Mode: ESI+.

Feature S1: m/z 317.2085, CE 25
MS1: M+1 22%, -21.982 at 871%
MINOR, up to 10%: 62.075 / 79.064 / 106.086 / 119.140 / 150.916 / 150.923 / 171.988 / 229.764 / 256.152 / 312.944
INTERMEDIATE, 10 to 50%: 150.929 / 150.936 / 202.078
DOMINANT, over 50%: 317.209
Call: The ion is C18H30NaO3+. Another ion of the same compound would help confirm this. Retention 24.0 min.

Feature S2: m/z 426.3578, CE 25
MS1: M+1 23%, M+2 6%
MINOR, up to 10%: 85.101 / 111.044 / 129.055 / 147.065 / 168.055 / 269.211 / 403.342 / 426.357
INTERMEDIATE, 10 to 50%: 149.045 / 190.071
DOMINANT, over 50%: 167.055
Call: Reads as siloxane background ion. Retention 25.6 min.

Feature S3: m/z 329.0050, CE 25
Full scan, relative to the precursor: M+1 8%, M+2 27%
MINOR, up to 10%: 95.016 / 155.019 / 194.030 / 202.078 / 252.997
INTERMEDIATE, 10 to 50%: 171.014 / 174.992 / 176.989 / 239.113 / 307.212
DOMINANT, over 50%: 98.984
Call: Ranked ion formulas (unconfirmed): C12H10O9P+, score 0.71. Retention 25.0 min.

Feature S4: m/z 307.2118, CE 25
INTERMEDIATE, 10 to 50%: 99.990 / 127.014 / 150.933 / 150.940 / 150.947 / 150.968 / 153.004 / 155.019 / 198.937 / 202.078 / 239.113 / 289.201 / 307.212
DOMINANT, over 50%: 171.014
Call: Not annotated. The spectrum may be mixed. Retention 25.6 min.

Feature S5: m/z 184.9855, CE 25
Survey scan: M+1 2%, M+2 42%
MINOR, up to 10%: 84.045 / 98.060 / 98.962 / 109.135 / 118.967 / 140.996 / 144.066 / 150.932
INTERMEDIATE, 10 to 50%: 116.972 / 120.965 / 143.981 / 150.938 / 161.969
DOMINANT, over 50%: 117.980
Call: Reads as inorganic or metal-containing ion. Retention 24.9 min.

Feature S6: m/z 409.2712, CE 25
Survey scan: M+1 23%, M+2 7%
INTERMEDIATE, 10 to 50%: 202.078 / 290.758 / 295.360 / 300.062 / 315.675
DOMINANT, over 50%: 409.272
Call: The ion is C22H42KO4+. Another ion of the same compound would help confirm this. Retention 25.8 min.

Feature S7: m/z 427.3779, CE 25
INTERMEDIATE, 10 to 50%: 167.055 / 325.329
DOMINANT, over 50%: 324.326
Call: The ion is C26H51O4+. This scan alone may not settle the call. The spectrum may be mixed. Retention 24.2 min.

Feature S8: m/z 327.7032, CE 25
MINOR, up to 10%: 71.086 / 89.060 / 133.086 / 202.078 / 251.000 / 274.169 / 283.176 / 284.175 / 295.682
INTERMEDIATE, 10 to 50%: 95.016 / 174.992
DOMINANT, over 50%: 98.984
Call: Fragments with one fitting formula: 89.060 C4H9O2+, 71.086 C5H11+. The spectrum may be mixed. Retention 25.6 min.

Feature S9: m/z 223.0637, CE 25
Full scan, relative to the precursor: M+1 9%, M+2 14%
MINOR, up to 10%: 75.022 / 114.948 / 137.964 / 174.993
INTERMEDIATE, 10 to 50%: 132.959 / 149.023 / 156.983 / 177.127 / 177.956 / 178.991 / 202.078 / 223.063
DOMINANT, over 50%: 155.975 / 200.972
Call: Reads as inorganic or metal-containing ion. Retention 25.4 min.

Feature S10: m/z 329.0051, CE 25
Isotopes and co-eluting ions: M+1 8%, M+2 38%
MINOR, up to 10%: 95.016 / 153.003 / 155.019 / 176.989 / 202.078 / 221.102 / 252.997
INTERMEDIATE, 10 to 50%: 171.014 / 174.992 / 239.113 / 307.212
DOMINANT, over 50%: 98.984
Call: Ranked ion formulas (unconfirmed): C12H10O9P+, score 0.69. Retention 23.1 min.

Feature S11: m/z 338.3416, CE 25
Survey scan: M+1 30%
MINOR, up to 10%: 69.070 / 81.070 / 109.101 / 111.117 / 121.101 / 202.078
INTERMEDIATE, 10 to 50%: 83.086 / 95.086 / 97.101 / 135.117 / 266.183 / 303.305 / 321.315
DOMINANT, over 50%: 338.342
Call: Neutral losses: NH3 to 321.315, H2O + NH3 to 303.305. Fragments: 321.315 C22H41O+, 97.101 C7H13+. Probably FA 22:1 amide, C22H43NO, as [M+H]+. Retention 23.3 min.

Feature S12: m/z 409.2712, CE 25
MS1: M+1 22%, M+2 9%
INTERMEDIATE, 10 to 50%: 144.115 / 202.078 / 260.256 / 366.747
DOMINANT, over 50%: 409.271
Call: The ion is C22H42KO4+. Another ion of the same compound would help confirm this. Retention 25.3 min.

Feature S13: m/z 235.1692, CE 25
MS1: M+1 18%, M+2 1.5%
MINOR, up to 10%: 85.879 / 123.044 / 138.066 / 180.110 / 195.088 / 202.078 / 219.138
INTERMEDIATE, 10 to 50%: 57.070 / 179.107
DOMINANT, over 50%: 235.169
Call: Neutral losses: C4H8 to 179.107. The ion is C15H23O2+. This scan alone may not settle the call. Retention 23.3 min.
Chance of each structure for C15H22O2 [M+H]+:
- 3,5-Ditert-butyl-4-hydroxybenzaldehyde, CC(C)(C)c1cc(C=O)cc(C(C)(C)C)c1O 31%
- 3,5-Di-tert-butylsalicylaldehyde, CC(C)(C)c1cc(C=O)c(O)c(C(C)(C)C)c1 4%
- something else 65%

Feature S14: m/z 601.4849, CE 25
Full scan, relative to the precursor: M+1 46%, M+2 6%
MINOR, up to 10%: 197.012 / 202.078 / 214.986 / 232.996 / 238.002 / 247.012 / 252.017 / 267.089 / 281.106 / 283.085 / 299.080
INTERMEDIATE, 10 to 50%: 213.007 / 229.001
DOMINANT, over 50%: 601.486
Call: No confident match or formula. Retention 24.1 min.

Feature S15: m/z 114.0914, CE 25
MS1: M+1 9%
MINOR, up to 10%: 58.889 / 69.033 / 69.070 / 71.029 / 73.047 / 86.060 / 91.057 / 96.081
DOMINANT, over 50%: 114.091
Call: Neutral losses: H2O to 96.081, C2H4 to 86.060, CH3NO to 69.070, C2H7N to 69.033. C6H12NO+; most likely C6H11NO as [M+H]+. No structure assigned. Retention 26.8 min.

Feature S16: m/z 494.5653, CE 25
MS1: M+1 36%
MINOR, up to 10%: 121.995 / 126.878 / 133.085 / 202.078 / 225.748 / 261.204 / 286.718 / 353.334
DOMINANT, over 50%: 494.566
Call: Ion formula probably C34H72N+. Retention 26.1 min.

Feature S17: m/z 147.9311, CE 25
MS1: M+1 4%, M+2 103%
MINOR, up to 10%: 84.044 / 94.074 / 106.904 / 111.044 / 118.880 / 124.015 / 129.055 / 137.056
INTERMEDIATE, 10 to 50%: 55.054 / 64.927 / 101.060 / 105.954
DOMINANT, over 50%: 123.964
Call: No annotation. Retention 23.0 min.

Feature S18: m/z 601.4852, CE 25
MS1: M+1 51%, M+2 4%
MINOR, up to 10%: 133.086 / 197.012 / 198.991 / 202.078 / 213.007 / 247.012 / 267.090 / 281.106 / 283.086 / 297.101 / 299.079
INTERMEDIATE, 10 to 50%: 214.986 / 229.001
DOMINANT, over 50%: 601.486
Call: Fragments with one fitting formula: 133.086 C6H13O3+. Retention 23.3 min.

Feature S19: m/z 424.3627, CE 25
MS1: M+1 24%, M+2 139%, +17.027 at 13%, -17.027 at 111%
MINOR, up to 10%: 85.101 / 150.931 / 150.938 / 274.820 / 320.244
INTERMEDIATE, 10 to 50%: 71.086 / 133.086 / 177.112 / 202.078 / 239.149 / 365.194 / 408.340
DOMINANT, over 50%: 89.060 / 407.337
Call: Neutral losses: NH3 to 407.337. Fragment formulas: 407.337 C22H47O6+, 239.149 C10H23O6+, 71.086 C5H11+. [M+NH4]+ of C22H46O6; probably Laureth-5, CCCCCCCCCCCCOCCOCCOCCOCCOCCO or a near isomer. Retention 26.4 min.
Chance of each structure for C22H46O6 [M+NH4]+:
- Laureth-5, CCCCCCCCCCCCOCCOCCOCCOCCOCCO 72%
- something else 28%

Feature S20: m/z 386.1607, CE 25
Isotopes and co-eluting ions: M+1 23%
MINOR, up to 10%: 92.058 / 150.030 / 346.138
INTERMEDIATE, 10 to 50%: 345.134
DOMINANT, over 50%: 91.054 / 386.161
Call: Main product ions: 345.134 C20H17N4O2+, 150.030 C6H4N3O2+, 91.054 C7H7+. Likely N#CCCN(Cc1ccccc1)c1ccc(N=Nc2ccc([N+](=O)[O-])cc2)cc1 (C22H19N5O2, [M+H]+). Retention 24.6 min.
Chance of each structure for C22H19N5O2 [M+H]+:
- N#CCCN(Cc1ccccc1)c1ccc(N=Nc2ccc([N+](=O)[O-])cc2)cc1 79%
- something else 21%

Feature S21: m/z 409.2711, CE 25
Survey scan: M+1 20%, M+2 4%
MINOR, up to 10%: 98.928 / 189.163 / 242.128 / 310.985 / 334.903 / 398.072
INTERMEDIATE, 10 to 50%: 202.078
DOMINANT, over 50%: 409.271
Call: The ion is C22H42KO4+. Another ion of the same compound would help confirm this. Retention 24.7 min.

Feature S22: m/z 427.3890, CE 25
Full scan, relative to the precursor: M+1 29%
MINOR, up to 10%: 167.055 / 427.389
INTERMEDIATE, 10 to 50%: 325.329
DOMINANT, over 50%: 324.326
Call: Tentatively carboxymethyl-dimethyl-[3-(octadecanoylamino)propyl]azanium, CCCCCCCCCCCCCCCCCC(=O)NCCC[N+](C)(C)CC(=O)[O-] or a related isomer (C25H50N2O3, [M+H]+). Retention 24.2 min.
Chance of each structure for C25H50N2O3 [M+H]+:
- carboxymethyl-dimethyl-[3-(octadecanoylamino)propyl]azanium, CCCCCCCCCCCCCCCCCC(=O)NCCC[N+](C)(C)CC(=O)[O-] 51%
- CC(C)CCCCCCCCCCCCCCC(=O)NCCC[N+](C)(C)CC(=O)[O-] 3%
- something else 46%

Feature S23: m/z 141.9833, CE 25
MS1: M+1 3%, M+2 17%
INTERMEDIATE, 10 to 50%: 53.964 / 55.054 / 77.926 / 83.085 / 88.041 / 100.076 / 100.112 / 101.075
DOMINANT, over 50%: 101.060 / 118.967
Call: Unknown. Retention 27.0 min.

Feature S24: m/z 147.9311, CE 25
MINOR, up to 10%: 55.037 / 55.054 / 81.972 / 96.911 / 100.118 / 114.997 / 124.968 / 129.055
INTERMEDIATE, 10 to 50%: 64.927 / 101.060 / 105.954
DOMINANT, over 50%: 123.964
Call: No confident match or formula. Retention 25.2 min.

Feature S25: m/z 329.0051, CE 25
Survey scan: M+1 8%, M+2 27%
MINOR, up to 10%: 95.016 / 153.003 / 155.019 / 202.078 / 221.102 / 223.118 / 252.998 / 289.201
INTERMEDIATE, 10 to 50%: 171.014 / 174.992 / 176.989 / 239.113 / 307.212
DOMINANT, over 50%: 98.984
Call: Ranked ion formulas (unconfirmed): C12H10O9P+, score 0.63. Retention 24.4 min.

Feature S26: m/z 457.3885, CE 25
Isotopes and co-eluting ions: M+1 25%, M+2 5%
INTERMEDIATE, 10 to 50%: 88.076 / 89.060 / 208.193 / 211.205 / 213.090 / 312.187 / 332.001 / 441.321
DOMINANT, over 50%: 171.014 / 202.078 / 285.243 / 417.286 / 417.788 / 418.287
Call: Fragments with one fitting formula: 89.060 C4H9O2+, 88.076 C4H10NO+. Retention 25.8 min.

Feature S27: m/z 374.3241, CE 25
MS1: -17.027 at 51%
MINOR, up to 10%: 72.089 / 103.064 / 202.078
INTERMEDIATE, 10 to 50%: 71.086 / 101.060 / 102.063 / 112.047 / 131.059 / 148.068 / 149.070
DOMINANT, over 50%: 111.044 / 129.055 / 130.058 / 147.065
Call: Fragments with one fitting formula: 129.055 C6H9O3+, 111.044 C6H7O2+, 101.060 C5H9O2+, 71.086 C5H11+. Retention 23.0 min.

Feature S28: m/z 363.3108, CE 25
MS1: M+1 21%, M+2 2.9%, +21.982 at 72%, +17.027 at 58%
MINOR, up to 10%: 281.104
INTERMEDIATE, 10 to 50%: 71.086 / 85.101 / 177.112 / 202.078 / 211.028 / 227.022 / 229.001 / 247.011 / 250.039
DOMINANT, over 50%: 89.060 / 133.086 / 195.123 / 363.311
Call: Peaks explained: 195.123 C8H19O5+, 85.101 C6H13+, 71.086 C5H11+. [M+H]+ of C20H42O5; probably 3,6,9,12-Tetraoxatetracosan-1-ol, CCCCCCCCCCCCOCCOCCOCCOCCO or a near isomer. Class: Organooxygen compounds. Retention 26.5 min.
Chance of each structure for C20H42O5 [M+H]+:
- 3,6,9,12-Tetraoxatetracosan-1-ol, CCCCCCCCCCCCOCCOCCOCCOCCO 31%
- 2-[2-[2-[2-(8-methylundecoxy)ethoxy]ethoxy]ethoxy]ethanol, CCCC(C)CCCCCCCOCCOCCOCCOCCO 4%
- 2-[2-[2-[2-(3-methylundecoxy)ethoxy]ethoxy]ethoxy]ethanol, CCCCCCCCC(C)CCOCCOCCOCCOCCO 3%
- 2-[2-[2-[2-(5-methylundecoxy)ethoxy]ethoxy]ethoxy]ethanol, CCCCCCC(C)CCCCOCCOCCOCCOCCO 3%
- something else 59%

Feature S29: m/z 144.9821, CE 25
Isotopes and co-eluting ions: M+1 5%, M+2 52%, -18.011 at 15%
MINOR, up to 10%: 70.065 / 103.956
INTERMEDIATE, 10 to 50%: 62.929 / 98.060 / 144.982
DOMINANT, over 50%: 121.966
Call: Reads as inorganic or metal-containing ion. Retention 22.9 min.

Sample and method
Sample origin: Homo sapiens
Mass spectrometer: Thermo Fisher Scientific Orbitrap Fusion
Extract: methanol
Clinical group: maternal vitamin D sufficient (25-D >45 ng/mL)
Material: breast milk
This injection: sample source: Maternal Breast Milk MS Ionization; vitamin d status: High; chromatography: Reversed phase; Phenomenex Luna C18 (100 mm x 1 mm, 3-micron, 100 angstrom Pore)
Study: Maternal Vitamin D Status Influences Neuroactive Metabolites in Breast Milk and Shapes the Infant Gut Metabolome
